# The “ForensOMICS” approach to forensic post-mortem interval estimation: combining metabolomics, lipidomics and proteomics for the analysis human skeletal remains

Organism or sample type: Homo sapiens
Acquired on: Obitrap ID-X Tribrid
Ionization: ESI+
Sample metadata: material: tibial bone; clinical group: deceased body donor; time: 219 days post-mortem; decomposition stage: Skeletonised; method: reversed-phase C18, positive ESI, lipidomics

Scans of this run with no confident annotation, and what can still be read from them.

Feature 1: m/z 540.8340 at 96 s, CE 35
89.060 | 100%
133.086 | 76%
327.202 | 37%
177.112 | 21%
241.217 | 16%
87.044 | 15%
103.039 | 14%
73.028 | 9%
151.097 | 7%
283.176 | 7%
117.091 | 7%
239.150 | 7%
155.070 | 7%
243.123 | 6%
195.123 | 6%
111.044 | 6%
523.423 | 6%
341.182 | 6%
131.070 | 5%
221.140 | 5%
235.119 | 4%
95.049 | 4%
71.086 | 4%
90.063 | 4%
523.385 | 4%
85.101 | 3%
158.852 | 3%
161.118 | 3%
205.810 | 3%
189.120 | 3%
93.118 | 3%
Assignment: By mass alone: 155.070 C8H11O3+, 151.097 C6H15O4+, 131.070 C6H11O3+, 117.091 C6H13O2+, 111.044 C6H7O2+, 103.039 C4H7O3+, 89.060 C4H9O2+, 87.044 C4H7O2+, 73.028 C3H5O2+. No formula scored well. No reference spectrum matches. The spectrum may be mixed.

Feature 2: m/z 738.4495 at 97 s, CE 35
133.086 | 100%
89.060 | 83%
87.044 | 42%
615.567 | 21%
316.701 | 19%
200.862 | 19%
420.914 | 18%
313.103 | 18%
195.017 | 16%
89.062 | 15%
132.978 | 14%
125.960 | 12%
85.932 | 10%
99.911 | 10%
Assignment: Ion formula probably C32H68NO17+. The call may need more than this one scan. Estimated probability 0.75. The spectrum may be mixed.
Chance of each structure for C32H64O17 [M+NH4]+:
- CC(=O)OCCOCCOCCOCCOCCOCCOCCOCCOCCOCCOCCOCCOCCOCCOCCO 32%
- none of these 68%
Peak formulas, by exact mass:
- 195.017 C8H5NO5+•
- 89.060 C4H9O2+
- 87.044 C4H7O2+

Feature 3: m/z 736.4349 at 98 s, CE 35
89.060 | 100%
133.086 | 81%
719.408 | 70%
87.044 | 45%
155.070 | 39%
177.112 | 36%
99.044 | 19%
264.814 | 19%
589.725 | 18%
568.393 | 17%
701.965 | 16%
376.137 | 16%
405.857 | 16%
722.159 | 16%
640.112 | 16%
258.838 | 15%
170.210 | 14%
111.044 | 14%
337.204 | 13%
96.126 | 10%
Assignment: Ion formula probably C32H66NO17+. The call may need more than this one scan. Estimated probability 0.77.
Peak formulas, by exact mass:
- 719.408 C32H63O17+ loss of NH3
- 376.137 C16H24O10+•
- 337.204 C22H27NO2+•
- 177.112 C8H17O4+
- 155.070 C8H11O3+
- 111.044 C6H7O2+
- 99.044 C5H7O2+
- 89.060 C4H9O2+
- 87.044 C4H7O2+

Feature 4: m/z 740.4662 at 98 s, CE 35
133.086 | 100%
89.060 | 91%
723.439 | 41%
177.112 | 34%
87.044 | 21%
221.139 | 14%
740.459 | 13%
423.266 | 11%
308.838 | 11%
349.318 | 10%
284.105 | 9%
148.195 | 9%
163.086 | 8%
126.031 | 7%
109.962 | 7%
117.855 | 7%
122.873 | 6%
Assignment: [M+NH4]+ of C32H66O17; best candidate, uncertain: HO-PEG16-OH, OCCOCCOCCOCCOCCOCCOCCOCCOCCOCCOCCOCCOCCOCCOCCOCCO. Estimated probability 0.65.
Chance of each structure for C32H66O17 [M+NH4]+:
- HO-PEG16-OH, OCCOCCOCCOCCOCCOCCOCCOCCOCCOCCOCCOCCOCCOCCOCCOCCO 65%
- none of these 35%
Peak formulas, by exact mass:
- 740.459 C32H70NO17+ (precursor)
- 723.439 C32H67O17+ loss of NH3
- 221.139 C10H21O5+
- 177.112 C8H17O4+
- 89.060 C4H9O2+
- 87.044 C4H7O2+

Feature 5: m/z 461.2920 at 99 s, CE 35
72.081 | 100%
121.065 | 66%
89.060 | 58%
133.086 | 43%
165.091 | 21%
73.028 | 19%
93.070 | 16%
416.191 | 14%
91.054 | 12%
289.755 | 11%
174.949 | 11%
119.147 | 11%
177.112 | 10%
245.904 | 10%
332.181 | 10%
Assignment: By mass alone: 121.065 C8H9O+, 93.070 C7H9+, 91.054 C7H7+, 89.060 C4H9O2+, 73.028 C3H5O2+, 72.081 C4H10N+. No formula scored well. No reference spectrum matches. The spectrum may be mixed.

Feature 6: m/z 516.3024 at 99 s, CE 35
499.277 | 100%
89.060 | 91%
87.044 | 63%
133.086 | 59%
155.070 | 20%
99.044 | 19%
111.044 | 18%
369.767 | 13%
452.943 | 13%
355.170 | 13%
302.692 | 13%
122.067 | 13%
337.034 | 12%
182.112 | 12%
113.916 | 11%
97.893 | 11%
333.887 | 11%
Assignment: Ion formula probably C22H46NO12+. Estimated probability 0.74.
Chance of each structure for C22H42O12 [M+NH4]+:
- O=C(CCCCC(=O)OCCOCCOCCOCCO)OCCOCCOCCOCCO 8%
- OCCOCCOCCOCCOC1COC2C(OCCOCCOCCOCCO)COC12 7%
- none of these 85%
Peak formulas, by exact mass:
- 155.070 C8H11O3+
- 111.044 C6H7O2+
- 99.044 C5H7O2+
- 89.060 C4H9O2+
- 87.044 C4H7O2+

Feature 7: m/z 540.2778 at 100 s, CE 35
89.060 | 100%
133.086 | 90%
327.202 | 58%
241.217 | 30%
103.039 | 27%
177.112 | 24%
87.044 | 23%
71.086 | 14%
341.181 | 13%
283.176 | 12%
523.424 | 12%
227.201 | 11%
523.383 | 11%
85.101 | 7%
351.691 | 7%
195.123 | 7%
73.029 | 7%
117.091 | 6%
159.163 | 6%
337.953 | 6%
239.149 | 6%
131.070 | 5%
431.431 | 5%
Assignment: By mass alone: 131.070 C6H11O3+, 117.091 C6H13O2+, 103.039 C4H7O3+, 89.060 C4H9O2+, 87.044 C4H7O2+, 85.101 C6H13+, 73.029 C3H5O2+, 71.086 C5H11+. No formula scored well. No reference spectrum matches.

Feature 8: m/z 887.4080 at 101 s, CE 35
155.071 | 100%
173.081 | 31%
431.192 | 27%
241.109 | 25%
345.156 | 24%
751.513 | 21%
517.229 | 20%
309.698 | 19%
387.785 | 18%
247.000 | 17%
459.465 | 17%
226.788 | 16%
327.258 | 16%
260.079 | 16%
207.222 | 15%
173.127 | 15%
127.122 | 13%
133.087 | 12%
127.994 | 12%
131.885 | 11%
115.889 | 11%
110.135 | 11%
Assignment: By mass alone: 173.081 C8H13O4+, 155.071 C8H11O3+. No formula scored well. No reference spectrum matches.
